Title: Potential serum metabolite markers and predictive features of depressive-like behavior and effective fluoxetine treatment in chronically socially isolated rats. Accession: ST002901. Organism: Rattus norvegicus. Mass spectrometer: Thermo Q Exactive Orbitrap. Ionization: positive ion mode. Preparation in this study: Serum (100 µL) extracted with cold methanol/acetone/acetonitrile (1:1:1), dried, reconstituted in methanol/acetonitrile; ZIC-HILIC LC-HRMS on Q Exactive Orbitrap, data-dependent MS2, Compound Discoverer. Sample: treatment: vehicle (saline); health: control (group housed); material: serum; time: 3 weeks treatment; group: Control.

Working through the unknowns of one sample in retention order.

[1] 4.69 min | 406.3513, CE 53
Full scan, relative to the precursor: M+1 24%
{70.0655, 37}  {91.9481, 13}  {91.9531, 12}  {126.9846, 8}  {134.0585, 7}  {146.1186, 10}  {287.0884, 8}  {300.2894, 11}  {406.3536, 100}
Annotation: Best ion formula, uncertain: C22H48NO5+. This scan alone may not settle the call. (p = 0.73).
Possible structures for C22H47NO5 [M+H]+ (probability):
CCCCCCCCCCCCN(CCOCCO)CCOCCOCCO (0.17)
2-amino-12,16-dimethylicosane-3,5,10,14,15-pentol, CCCCC(C)C(O)C(O)CC(C)CC(O)CCCCC(O)CC(O)C(C)N (0.06)
other (0.77)
Peak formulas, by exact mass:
70.0655: C4H8N+
146.1186: C7H16NO2+
406.3536: C22H48NO5+ (precursor)

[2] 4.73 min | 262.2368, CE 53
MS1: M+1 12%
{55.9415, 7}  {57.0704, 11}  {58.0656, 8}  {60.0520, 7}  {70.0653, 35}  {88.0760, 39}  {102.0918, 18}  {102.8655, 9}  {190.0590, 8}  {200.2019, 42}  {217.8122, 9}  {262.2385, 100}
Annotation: Tentatively 2-[2-(2-hydroxyethoxy)ethyl-octylamino]ethanol, CCCCCCCCN(CCO)CCOCCO (C14H31NO3, [M+H]+). Class: Organonitrogen compounds. (p = 0.66).
Possible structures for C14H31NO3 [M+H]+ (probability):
2-[2-(2-hydroxyethoxy)ethyl-octylamino]ethanol, CCCCCCCCN(CCO)CCOCCO (0.66)
other (0.34)
Peak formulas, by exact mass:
57.0704: C4H9+
58.0656: C3H8N+
70.0653: C4H8N+
88.0760: C4H10NO+
102.0918: C5H12NO+
200.2019: C12H26NO+ (loss of C2H6O2)
262.2385: C14H32NO3+ (precursor)

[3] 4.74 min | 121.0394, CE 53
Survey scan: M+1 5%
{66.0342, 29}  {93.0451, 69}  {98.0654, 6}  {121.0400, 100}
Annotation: Ion C6H5N2O+, likely [M+H]+ of C6H4N2O; structure open. (p = 0.88).
Peak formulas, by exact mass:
66.0342: C4H4N+ (loss of C2HNO)
93.0451: C5H5N2+ (loss of CO)
121.0400: C6H5N2O+ (precursor)

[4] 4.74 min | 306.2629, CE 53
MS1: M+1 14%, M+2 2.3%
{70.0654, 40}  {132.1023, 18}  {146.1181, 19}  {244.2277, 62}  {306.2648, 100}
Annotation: Ion C16H36NO4+, likely [M+H]+ of C16H35NO4; structure open. This scan alone may not settle the call. (p = 0.89).
Possible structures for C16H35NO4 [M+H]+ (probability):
2-[2-[2-(2-hydroxyethoxy)ethyl-octylamino]ethoxy]ethanol, CCCCCCCCN(CCOCCO)CCOCCO (0.39)
other (0.61)
Peak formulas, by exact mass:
70.0654: C4H8N+
132.1023: C6H14NO2+
146.1181: C7H16NO2+
244.2277: C14H30NO2+ (loss of C2H6O2)
306.2648: C16H36NO4+ (precursor)

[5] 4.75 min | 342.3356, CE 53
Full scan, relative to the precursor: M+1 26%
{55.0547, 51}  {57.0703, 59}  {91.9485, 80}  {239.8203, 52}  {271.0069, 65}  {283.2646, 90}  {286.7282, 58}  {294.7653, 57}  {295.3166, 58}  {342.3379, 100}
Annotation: Ion formula C21H44NO2+; adduct and structure open. This scan alone may not settle the call. Much of the strong signal is not assigned to this ion.

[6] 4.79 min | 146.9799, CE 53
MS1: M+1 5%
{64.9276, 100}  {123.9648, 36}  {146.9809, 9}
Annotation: Likely inorganic or metal-containing ion. (p = 0.65)

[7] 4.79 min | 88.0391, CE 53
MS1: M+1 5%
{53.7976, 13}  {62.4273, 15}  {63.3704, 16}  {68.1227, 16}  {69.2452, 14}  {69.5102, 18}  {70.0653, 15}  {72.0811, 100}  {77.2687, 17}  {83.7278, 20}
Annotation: Best ion formula, uncertain: C3H6NO2+. Much of the strong signal is not assigned to this ion.

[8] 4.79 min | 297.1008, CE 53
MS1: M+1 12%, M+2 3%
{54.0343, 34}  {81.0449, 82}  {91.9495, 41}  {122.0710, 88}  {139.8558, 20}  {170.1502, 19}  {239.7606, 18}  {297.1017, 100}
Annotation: Best ion formula, uncertain: C12H17N4O3S+. (p = 0.71).
Possible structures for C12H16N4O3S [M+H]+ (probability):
Cc1ncc(Cn2c(C)c(C(O)CO)sc2=O)c(N)n1 (in silico) (0.13)
other (0.87)
Peak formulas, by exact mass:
54.0343: C3H4N+
81.0449: C4H5N2+
122.0710: C6H8N3+
297.1017: C12H17N4O3S+ (precursor)
